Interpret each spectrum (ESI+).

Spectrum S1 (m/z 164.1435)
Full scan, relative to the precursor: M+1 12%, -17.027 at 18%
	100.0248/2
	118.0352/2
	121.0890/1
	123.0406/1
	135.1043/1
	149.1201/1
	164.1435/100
Best ion formula, uncertain: C11H18N+. Elutes at 88 s. CE 35.

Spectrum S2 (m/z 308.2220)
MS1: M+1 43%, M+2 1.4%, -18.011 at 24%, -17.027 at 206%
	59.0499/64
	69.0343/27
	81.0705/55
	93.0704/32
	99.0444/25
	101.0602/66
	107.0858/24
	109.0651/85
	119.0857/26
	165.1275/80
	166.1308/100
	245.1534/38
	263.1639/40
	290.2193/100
Neutral losses: C2H7N to 263.1639. Low-mass fragments fit 165.1275 C11H17O+, 119.0857 C9H11+, 109.0651 C7H9O+, 107.0858 C8H11+, 101.0602 C5H9O2+, 99.0444 C5H7O2+, 93.0704 C7H9+, 81.0705 C6H9+. Elutes at 89 s. CE 35.

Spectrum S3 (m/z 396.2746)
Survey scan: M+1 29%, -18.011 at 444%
	59.0499/100 <C3H7O+>
	62.0608/15 <C2H8NO+>
	81.0705/16 <C6H9+>
	91.0548/20 <C7H7+>
	99.0445/57 <C5H7O2+>
	113.0602/27 <C6H9O2+>
	117.0912/30 <C6H13O2+>
	125.0599/22 <C7H9O2+>
	131.0704/21 <C6H11O3+>
	171.0653/37 <C8H11O4+>
	229.1071/24 <C11H17O5+>
	303.1433/20
	333.2057/16
	361.1854/50
Best ion formula, uncertain: C22H38NO5+. Elutes at 90 s. CE 35.

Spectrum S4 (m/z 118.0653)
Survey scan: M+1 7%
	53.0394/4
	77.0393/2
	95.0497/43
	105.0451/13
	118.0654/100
Best ion formula, uncertain: C8H8N+. Elutes at 84 s. CE 35.

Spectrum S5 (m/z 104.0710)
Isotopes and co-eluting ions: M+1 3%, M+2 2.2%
	57.0343/23 <C3H5O+>
	58.0658/16 <C3H8N+>
	86.0606/100 <C4H8NO+>
	94.9328/4
	104.0710/98 <precursor>
Likely 3-aminoisobutanoic acid, CC(CN)C(=O)O (C4H9NO2, [M+H]+). Elutes at 89 s. CE 35.
Chance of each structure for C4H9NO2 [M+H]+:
- 3-aminoisobutanoic acid, CC(CN)C(=O)O: 80%
- something else: 20%

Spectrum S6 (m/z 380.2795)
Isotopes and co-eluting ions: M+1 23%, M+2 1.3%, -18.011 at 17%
	79.0549/44 <C6H7+>
	91.0547/62 <C7H7+>
	93.0704/45 <C7H9+>
	105.0701/50 <C8H9+>
	117.0703/75 <C9H9+>
	119.0858/50 <C9H11+>
	129.0700/60 <C10H9+>
	131.0857/55 <C10H11+>
	143.0857/48 <C11H11+>
	145.1012/47 <C11H13+>
	216.2140/38
	216.2265/100
	299.2000/45
	380.2797/48 <precursor>
C22H38NO4+; most likely C22H34O4 as [M+NH4]+. No structure assigned. Elutes at 90 s. CE 35.

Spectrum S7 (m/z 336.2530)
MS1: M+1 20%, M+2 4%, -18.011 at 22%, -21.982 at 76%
	67.0549/68 <C5H7+>
	69.0706/67 <C5H9+>
	81.0705/100 <C6H9+>
	91.0547/77 <C7H7+>
	95.0860/98 <C7H11+>
	97.0654/99 <C6H9O+>
	99.0445/67 <C5H7O2+>
	109.1014/63 <C8H13+>
	119.0857/72 <C9H11+>
	131.0856/67 <C10H11+>
	149.0960/63 <C10H13O+>
	216.9258/84
	273.1846/82
	319.2987/88
C20H34NO3+; most likely C20H30O3 as [M+NH4]+. No structure assigned. Elutes at 85 s. CE 35.

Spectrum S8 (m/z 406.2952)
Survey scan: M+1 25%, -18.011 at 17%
	59.0500/85 <C3H7O+>
	81.0706/28 <C6H9+>
	91.0548/60 <C7H7+>
	99.0446/100 <C5H7O2+>
	117.0703/39 <C9H9+>
	117.0913/28 <C6H13O2+>
	119.0858/43 <C9H11+>
	129.0701/28 <C10H9+>
	133.1017/27 <C10H13+>
	185.0816/42 <C9H13O4+>
	216.1388/55 <C14H18NO+>
	226.7806/29
	236.0100/27
	309.2272/74
Best ion formula, uncertain: C24H40NO4+. Elutes at 81 s. CE 35.
Chance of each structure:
- CC1(CCCCCCCCCCc2ccccc2)CC2(C)OC(=O)CC2OO1 as [M+NH4]+: 7%
- Korormicin J, CCCCCCCC=CCC=CC=CC(O)CC(=O)NC1CC(C)(CC)OC1=O as [M+H]+: 5%
- something else: 88%

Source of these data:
Mass spectrometer: Q Exactive
Sample metadata: setting: Puget Sound seawater, 8 m depth, summer; method: HILIC positive mode DDA; latitude and longitude as deposited: 48.15 N, 123.01 W; treatment: 13C7,15N-labelled homarine; material: marine particulate matter on filter; time: 24 hours; dose: 90 nM
Data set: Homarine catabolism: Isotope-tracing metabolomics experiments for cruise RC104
